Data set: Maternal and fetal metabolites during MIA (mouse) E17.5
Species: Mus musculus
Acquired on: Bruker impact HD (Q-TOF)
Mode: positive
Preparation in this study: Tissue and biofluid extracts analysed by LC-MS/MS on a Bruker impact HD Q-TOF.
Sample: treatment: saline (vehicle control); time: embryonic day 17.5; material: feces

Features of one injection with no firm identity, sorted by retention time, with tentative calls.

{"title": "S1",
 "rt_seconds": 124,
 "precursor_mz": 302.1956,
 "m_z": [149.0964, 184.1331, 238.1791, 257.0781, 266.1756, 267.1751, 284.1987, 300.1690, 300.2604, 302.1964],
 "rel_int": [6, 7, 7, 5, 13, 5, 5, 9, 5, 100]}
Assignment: Mass differences fit CH2O2 + H2O to 238.1791. Peaks explained: 238.1791 C14H24NO2+, 184.1331 C10H18NO2+, 149.0964 C10H13O+. Tentative composition C15H28NO5+.

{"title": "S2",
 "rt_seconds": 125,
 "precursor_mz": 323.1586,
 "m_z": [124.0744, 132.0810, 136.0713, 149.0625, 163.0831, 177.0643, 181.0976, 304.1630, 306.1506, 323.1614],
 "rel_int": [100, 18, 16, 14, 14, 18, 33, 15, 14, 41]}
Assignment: Tentative composition C16H23N2O5+. A better scan would help confirm this.

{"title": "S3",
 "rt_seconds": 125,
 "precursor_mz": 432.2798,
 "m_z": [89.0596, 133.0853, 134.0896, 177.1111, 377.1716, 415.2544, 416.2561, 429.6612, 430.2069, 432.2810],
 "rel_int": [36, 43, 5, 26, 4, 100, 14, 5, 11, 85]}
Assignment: Fragments with one fitting formula: 133.0853 C6H13O3+, 89.0596 C4H9O2+.

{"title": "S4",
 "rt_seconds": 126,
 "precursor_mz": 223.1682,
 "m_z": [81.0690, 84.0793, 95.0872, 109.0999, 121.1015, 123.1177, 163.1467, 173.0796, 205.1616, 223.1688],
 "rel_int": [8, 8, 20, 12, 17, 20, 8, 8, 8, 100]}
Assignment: Mass differences fit C2H4O2 to 163.1467. Fragments with one fitting formula: 121.1015 C9H13+, 81.0690 C6H9+.

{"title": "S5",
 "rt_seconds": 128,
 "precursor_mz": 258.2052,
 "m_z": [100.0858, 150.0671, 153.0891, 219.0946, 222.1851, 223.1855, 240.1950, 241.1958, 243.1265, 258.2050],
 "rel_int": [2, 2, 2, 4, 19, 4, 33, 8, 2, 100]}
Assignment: Mass differences fit H2O to 240.1950. Main product ions: 240.1950 C14H26NO2+, 222.1851 C14H24NO+. C14H28NO3+; most likely C14H27NO3 as [M+H]+. No structure assigned.

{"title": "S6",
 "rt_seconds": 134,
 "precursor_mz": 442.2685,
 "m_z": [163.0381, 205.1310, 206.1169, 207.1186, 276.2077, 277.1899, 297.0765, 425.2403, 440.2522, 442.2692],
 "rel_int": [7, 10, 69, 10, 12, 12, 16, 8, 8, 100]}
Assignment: Mass differences fit NH3 to 425.2403. Assigned ions: 425.2403 C25H33N2O4+, 277.1899 C16H25N2O2+, 206.1169 C12H16NO2+, 163.0381 C9H7O3+. Tentative composition C25H36N3O4+.

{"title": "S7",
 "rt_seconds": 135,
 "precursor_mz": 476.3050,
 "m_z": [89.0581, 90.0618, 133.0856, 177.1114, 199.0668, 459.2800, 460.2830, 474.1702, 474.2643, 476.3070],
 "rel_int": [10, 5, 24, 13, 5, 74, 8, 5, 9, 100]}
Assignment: Main product ions: 459.2800 C20H43O11+, 133.0856 C6H13O3+. [M+NH4]+ of C20H42O11, probably decaethylene glycol, OCCOCCOCCOCCOCCOCCOCCOCCOCCOCCO.
Ranked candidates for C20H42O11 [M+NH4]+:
decaethylene glycol, OCCOCCOCCOCCOCCOCCOCCOCCOCCOCCO: 83%
something else: 17%

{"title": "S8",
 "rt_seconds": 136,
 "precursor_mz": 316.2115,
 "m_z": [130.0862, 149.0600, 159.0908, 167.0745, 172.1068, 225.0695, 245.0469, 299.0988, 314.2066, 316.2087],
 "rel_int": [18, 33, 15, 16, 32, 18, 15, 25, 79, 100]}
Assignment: Fragments with one fitting formula: 159.0908 C10H11N2+, 130.0862 C6H12NO2+.

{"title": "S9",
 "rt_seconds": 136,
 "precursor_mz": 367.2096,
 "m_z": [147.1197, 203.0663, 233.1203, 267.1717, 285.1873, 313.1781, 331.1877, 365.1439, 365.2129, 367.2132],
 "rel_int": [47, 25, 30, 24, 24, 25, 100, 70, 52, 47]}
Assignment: Mass differences fit 2 H2O to 331.1877, 3 H2O to 313.1781.

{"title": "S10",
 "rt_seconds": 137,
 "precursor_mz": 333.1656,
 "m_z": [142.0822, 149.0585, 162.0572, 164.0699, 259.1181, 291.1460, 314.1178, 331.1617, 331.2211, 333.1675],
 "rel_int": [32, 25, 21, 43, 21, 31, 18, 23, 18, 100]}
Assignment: Unassigned.

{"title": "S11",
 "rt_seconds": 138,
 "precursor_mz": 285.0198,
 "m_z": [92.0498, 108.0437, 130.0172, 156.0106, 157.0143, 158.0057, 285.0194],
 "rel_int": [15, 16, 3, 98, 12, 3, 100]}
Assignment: Peaks explained: 156.0106 C6H6NO2S+, 108.0437 C6H6NO+, 92.0498 C6H6N+. Tentatively Sulfachloropyridazine, Nc1ccc(S(=O)(=O)Nc2ccc(Cl)nn2)cc1 (C10H9ClN4O2S, [M+H]+). Likely class: Benzene and substituted derivatives.
Ranked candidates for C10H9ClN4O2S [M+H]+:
Sulfachloropyridazine, Nc1ccc(S(=O)(=O)Nc2ccc(Cl)nn2)cc1: 59%
Sulfaclozine, Nc1ccc(S(=O)(=O)Nc2cncc(Cl)n2)cc1: 4%
something else: 37%

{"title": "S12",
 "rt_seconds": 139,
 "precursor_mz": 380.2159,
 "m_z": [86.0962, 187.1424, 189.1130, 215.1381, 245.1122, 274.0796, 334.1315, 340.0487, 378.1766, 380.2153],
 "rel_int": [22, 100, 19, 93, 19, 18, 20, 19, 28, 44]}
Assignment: Fragments with one fitting formula: 86.0962 C5H12N+.

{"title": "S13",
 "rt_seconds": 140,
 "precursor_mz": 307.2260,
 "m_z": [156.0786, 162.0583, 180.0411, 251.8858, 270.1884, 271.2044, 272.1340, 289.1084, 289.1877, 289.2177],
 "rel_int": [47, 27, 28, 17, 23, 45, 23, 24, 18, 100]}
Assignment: Mass differences fit 2 H2O to 271.2044. Composition C19H31O3+; not identified further.

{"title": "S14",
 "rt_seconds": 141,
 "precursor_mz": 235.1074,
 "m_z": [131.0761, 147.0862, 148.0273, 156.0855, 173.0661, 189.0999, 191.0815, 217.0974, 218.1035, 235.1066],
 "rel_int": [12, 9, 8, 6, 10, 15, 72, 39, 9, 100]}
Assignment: Mass differences fit H2O to 217.0974. C12H15N2O3+; most likely C12H14N2O3 as [M+H]+. No structure assigned.

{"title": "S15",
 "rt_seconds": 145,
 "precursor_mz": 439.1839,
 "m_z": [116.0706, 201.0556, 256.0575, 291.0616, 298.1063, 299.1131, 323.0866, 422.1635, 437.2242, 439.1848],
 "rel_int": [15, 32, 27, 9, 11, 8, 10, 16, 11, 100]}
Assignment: Fragments with one fitting formula: 116.0706 C5H10NO2+.

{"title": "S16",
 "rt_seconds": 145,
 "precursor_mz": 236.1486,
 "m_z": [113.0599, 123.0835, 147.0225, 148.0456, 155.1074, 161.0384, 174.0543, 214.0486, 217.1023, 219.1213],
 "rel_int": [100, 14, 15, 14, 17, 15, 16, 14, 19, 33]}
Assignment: Mass differences fit NH3 to 219.1213. Fragment formulas: 219.1213 C10H19O5+, 113.0599 C6H9O2+. Composition C10H22NO5+; not identified further.

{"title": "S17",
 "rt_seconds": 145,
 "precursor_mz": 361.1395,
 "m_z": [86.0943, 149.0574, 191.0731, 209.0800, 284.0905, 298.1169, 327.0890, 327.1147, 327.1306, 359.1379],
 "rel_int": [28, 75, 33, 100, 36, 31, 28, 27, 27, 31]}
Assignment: Tentative composition C18H21N2O6+. A better scan would help confirm this.

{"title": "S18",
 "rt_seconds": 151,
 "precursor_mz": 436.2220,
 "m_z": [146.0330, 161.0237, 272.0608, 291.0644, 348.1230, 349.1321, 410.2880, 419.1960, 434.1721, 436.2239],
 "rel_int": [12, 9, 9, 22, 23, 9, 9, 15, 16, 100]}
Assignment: Mass differences fit NH3 to 419.1960. Fragment formulas: 419.1960 C25H27N2O4+, 348.1230 C21H18NO4+, 291.0644 C18H11O4+. Tentative composition C25H30N3O4+.

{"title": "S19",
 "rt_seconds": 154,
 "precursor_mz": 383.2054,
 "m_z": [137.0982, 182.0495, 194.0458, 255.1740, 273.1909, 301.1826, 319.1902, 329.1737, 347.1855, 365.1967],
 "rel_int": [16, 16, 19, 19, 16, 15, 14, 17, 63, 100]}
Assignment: Mass differences fit 3 H2O to 329.1737, CH2O2 + H2O to 319.1902. Fragment formulas: 347.1855 C20H27O5+, 255.1740 C18H23O+. Tentative composition C20H31O7+.

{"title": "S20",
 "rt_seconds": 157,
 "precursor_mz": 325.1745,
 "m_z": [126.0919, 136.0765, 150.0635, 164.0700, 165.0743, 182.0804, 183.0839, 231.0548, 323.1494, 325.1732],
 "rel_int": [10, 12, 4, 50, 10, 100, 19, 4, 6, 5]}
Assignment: Tentative composition C16H25N2O5+. Another ion of the same compound would help confirm this.

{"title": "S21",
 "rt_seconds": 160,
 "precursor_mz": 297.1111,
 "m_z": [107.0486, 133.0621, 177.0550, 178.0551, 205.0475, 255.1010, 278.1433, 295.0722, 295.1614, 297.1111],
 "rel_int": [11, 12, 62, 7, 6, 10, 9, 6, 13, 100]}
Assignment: Mass differences fit C2H2O to 255.1010. Fragment formulas: 255.1010 C16H15O3+, 107.0486 C7H7O+. Tentative composition C18H17O4+.

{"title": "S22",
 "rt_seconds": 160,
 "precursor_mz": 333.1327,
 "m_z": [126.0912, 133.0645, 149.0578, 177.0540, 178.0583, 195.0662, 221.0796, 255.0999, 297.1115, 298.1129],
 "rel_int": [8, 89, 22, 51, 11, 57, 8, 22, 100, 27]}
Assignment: Mass differences fit 2 H2O to 297.1115. Assigned ions: 297.1115 C18H17O4+, 177.0540 C10H9O3+, 133.0645 C9H9O+. C18H21O6+; most likely C18H20O6 as [M+H]+. No structure assigned.

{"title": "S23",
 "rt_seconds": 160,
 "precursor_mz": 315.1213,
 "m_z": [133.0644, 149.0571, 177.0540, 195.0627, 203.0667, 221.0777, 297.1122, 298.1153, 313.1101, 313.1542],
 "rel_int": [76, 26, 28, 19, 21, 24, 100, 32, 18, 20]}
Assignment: Peaks explained: 297.1122 C18H17O4+, 177.0540 C10H9O3+, 133.0644 C9H9O+. Tentative composition C18H19O5+.

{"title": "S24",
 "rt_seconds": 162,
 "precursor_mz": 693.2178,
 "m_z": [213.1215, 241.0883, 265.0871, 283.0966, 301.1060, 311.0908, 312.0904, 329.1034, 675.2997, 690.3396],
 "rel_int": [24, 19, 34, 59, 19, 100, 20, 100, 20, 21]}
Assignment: Tentative composition C36H37O14+. Another ion of the same compound would help confirm this.

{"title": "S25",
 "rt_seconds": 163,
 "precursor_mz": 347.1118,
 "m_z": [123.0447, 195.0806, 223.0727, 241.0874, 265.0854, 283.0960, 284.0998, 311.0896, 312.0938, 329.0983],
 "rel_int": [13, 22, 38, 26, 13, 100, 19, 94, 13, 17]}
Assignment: Mass differences fit 2 H2O to 311.0896, CH2O2 + H2O to 283.0960. Tentative composition C18H19O7+. Another ion of the same compound would help confirm this.

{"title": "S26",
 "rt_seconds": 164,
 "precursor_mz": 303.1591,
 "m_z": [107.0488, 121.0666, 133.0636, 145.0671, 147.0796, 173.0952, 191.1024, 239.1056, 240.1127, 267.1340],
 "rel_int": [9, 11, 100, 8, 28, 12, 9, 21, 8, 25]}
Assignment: Fragments: 239.1056 C16H15O2+, 173.0952 C12H13O+, 147.0796 C10H11O+, 133.0636 C9H9O+, 107.0488 C7H7O+. Tentatively Enterodiol, OCC(Cc1cccc(O)c1)C(CO)Cc1cccc(O)c1 (C18H22O4, [M+H]+).
Ranked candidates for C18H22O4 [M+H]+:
Enterodiol, OCC(Cc1cccc(O)c1)C(CO)Cc1cccc(O)c1: 51%
something else: 49%

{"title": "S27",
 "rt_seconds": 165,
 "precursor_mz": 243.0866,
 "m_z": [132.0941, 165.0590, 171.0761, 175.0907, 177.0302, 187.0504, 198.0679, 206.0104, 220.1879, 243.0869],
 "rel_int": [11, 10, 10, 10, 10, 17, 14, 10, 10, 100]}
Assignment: Tentative composition C12H11N4O2+. A better scan would help confirm this.

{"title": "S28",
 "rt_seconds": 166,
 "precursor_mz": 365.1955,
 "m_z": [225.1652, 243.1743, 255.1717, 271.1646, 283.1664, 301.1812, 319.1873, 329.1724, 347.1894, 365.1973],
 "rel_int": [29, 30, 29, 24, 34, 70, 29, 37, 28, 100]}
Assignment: Unknown.

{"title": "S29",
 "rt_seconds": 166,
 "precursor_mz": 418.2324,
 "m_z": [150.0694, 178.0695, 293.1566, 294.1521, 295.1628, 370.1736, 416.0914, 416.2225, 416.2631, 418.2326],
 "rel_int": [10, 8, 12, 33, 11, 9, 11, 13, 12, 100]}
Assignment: Tentative composition C23H28N7O+. A better scan would help confirm this.

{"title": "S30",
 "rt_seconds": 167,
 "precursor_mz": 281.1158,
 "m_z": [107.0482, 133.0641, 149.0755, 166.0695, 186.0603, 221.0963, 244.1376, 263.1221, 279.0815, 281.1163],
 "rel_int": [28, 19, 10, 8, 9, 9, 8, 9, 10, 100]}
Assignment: Tentative composition C18H17O3+. A better scan would help confirm this.

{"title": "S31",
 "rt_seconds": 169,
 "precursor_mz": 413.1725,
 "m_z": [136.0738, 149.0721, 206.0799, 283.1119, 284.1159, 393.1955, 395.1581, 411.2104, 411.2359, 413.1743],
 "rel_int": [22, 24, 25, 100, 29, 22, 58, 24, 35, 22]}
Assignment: Tentative composition C19H29N2O6S+. A better scan would help confirm this.

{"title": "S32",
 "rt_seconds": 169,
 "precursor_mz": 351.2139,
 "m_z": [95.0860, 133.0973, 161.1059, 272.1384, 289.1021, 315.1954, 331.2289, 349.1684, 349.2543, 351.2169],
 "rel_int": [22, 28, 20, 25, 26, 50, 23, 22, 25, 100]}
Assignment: Tentative composition C20H31O5+. A better scan would help confirm this.

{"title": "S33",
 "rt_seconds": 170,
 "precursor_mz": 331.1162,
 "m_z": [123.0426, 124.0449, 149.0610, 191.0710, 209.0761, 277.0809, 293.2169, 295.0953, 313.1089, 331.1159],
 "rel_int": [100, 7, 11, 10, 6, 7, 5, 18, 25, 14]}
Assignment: Mass differences fit 2 H2O to 295.0953. C18H19O6+; most likely C18H18O6 as [M+H]+. No structure assigned. A better scan would help confirm this.
Ranked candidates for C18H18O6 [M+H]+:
O=C(O)CCc1ccc(O)c(-c2cc(CCC(=O)O)ccc2O)c1: 25%
CC(=CC(=O)O)c1cc(C(C)=CC(=O)O)cc(C(C)=CC(=O)O)c1: 5%
CC(=Cc1cc(C=C(C)C(=O)O)cc(C=C(C)C(=O)O)c1)C(=O)O: 3%
something else: 67%

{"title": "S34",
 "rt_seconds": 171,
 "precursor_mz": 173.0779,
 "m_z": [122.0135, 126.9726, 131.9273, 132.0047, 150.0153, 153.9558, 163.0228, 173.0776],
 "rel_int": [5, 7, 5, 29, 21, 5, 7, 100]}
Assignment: Tentative composition C6H14NaO4+. Another ion of the same compound would help confirm this.
